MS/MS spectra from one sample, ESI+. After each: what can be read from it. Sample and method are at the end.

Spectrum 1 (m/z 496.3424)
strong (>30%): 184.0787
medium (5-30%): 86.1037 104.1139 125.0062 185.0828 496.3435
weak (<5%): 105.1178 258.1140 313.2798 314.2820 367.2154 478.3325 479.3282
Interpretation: The ion is C24H51NO7P+. This scan alone may not settle the call. Some main peaks are unassigned, so the spectrum may be mixed. It comes off at 6.6 min.

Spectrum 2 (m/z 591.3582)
strong (>30%): 222.1327 335.2132 [C22H27N2O+] 336.2189 363.2116 [C23H27N2O2+] 589.8269
medium (5-30%): 116.0770 188.1494 189.1505 223.1375 229.1628 277.0916 343.1656 [C19H23N2O4+] 355.2697 [C18H35N4O3+] 364.2126 476.2952 [C29H38N3O3+] 503.3235 589.3304 589.3738
weak (<5%): 148.0102 301.1574 [C17H21N2O3+] 356.2734 467.3136 549.3528 553.2512 588.3190
Interpretation: Ion formula probably C34H47N4O5+. It comes off at 6.4 min.

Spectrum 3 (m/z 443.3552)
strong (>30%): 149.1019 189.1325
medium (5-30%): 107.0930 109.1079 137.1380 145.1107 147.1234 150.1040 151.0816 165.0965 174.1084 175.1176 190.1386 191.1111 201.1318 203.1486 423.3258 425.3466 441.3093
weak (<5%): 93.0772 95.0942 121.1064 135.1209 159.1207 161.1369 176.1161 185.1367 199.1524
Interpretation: The ion is C29H47O3+. This scan alone may not settle the call. Some main peaks are unassigned, so the spectrum may be mixed. It comes off at 6.7 min.

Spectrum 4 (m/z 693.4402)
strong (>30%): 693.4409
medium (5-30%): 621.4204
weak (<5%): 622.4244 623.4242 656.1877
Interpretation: Ion C33H66NaO13+, likely [M+Na]+ of C33H66O13; structure open. Another ion of the same compound would help confirm this. It comes off at 6.0 min.

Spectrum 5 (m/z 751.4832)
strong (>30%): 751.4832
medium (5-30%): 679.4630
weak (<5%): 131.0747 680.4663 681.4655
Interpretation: Ion formula probably C36H72NaO14+. Another ion of the same compound would help confirm this. It comes off at 6.3 min.

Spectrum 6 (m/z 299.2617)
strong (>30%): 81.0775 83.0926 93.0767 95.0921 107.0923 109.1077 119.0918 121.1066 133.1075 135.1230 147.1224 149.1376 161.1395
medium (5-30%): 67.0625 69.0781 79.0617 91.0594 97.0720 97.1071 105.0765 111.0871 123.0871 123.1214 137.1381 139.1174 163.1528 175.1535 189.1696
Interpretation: The ion is C18H35O3+. Another ion of the same compound would help confirm this. Some main peaks are unassigned, so the spectrum may be mixed. It comes off at 6.8 min.

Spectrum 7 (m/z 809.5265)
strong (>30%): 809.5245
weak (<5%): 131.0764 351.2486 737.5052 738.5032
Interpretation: Ion formula probably C39H78NaO15+. Another ion of the same compound would help confirm this. It comes off at 6.6 min.

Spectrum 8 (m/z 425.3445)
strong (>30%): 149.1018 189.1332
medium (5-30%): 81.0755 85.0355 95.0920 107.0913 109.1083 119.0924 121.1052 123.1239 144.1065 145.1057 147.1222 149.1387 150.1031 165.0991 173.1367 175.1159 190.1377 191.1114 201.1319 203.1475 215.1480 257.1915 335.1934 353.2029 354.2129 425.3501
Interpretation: Ion formula probably C29H45O2+. Some main peaks are unassigned, so the spectrum may be mixed. It comes off at 6.7 min.

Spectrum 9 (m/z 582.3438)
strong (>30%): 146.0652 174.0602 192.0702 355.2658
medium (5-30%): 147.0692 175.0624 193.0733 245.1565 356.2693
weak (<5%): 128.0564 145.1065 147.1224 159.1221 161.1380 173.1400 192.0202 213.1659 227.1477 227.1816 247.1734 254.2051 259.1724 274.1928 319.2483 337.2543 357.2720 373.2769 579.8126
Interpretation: The ion is C34H48NO7+. This scan alone may not settle the call. It comes off at 6.3 min.

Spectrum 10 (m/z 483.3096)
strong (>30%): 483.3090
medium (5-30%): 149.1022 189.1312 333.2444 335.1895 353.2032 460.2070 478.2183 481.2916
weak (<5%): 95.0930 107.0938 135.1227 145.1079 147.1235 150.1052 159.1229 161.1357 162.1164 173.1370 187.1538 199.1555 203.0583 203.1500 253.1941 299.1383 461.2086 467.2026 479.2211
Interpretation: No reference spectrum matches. No confident formula. Fragments with one fitting formula: 147.1235 C5H15N4O+, 145.1079 C5H13N4O+. It comes off at 6.0 min.

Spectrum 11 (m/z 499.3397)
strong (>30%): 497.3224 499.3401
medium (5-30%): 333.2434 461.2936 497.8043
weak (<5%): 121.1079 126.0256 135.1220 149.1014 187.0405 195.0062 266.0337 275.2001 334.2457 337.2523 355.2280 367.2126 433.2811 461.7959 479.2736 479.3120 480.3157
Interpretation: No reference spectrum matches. Ranked ion formulas (unconfirmed): C26H47N2O7+, score 0.13. It comes off at 6.3 min.

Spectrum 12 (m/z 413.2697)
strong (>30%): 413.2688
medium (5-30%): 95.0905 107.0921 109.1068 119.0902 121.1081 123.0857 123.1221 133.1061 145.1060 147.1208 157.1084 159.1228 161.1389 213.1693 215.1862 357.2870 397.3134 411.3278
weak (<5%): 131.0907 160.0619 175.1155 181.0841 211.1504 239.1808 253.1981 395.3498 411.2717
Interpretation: Ion formula probably C24H38NaO4+. It comes off at 5.8 min.

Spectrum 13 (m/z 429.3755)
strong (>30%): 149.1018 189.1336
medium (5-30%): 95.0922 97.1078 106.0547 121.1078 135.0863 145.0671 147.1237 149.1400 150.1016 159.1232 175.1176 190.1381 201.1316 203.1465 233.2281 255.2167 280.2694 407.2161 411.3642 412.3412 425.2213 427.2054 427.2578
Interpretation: Ion formula probably C29H49O2+. Some main peaks are unassigned, so the spectrum may be mixed. It comes off at 6.6 min.

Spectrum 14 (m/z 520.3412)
strong (>30%): 184.0784 [C12H10NO+]
medium (5-30%): 86.1038 104.1134 125.0055 185.0831 449.2592 467.2705 520.3438 [precursor]
weak (<5%): 81.0781 105.1164 186.0822 258.1140 337.2764 413.2429 431.2512 432.2552 450.2643 467.2167 468.2762 483.3049 491.3069 501.3212 502.3301 503.3302 517.3557 518.3544
Interpretation: Ion C26H51NO7P+, likely [M+H]+ of C26H50NO7P; structure open. It comes off at 6.5 min.

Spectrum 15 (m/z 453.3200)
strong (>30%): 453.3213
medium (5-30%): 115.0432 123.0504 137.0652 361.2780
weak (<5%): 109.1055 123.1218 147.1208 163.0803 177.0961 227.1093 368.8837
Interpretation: The ion is C24H46NaO6+. This scan alone may not settle the call. It comes off at 6.9 min.

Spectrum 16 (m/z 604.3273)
strong (>30%): 214.0518 [C12H8NO3+] 413.2685 604.3257 [precursor]
medium (5-30%): 215.0554 414.2726 431.2823
weak (<5%): 135.1234 146.0669 147.1214 192.0692 214.0111 283.1869 421.0631 449.2607 578.2787 579.3549 601.3288 601.3810 601.8194 602.3666
Interpretation: Ion formula probably C34H47NNaO7+. It comes off at 6.3 min.
Possible structures for C34H47NO7 [M+Na]+ (probability): CC(CCC(=O)O)C1CCC2C3C(O)CC4CC(OC(=O)CC5C(=O)Nc6ccccc65)CCC4(C)C3CC(O)C12C (in silico): 0.23 | something else: 0.77

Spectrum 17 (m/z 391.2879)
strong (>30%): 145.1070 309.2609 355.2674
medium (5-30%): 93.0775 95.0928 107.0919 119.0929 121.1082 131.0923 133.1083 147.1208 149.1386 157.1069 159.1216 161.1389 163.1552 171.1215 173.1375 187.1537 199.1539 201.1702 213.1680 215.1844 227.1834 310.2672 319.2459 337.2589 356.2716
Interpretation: The ion is C24H39O4+. This scan alone may not settle the call. Some main peaks are unassigned, so the spectrum may be mixed. It comes off at 5.8 min.

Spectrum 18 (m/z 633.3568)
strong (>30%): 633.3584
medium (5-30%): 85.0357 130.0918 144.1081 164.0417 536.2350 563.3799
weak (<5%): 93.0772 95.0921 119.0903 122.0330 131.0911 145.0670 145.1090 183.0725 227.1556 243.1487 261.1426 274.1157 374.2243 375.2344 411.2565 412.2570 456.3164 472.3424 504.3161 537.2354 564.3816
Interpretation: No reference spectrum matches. No confident formula. Neutral losses: C5H7NO3 to 504.3161. It comes off at 6.1 min.

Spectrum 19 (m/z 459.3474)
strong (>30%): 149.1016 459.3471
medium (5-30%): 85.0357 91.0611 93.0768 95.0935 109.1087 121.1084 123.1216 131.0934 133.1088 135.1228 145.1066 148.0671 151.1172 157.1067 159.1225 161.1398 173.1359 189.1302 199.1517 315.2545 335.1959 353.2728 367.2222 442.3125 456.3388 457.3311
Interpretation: Ion formula probably C29H47O4+. This scan alone may not settle the call. Some main peaks are unassigned, so the spectrum may be mixed. It comes off at 5.9 min.

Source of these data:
Organism: Mus musculus
Mass spectrometer: impact
Sample metadata: treatment: Trypanosoma cruzi infection (CL+Luc); extract: 50% methanol; material: feces; latitude and longitude as deposited: 32.84 N, 117.26 W; method: LC-MS C18 positive ESI, maXis Impact; health: Chagas disease (infected); time: day 0 post-infection; infection phase: pre
